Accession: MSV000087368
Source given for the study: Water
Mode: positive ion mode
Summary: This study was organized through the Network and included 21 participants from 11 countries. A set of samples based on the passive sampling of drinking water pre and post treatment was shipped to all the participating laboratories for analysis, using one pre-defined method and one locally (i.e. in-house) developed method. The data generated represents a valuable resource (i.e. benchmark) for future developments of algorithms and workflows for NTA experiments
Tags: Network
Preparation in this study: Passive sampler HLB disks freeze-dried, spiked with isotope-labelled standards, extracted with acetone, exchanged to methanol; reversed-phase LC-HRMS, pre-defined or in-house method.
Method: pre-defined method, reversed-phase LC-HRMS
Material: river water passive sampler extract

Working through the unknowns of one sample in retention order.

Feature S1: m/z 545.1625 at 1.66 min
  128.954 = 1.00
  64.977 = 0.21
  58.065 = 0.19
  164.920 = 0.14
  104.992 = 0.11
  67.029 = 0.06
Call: Fragments with one fitting formula: 67.029 C3H3N2+, 58.065 C3H8N+.

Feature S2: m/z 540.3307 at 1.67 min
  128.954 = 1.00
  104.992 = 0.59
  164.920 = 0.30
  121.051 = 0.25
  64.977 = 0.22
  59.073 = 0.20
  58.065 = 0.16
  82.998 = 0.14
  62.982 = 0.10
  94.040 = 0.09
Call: Fragments with one fitting formula: 94.040 C4H4N3+, 58.065 C3H8N+.

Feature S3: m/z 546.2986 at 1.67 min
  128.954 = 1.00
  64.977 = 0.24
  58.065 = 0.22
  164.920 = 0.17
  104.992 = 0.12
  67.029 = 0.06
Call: Fragments with one fitting formula: 67.029 C3H3N2+, 58.065 C3H8N+.
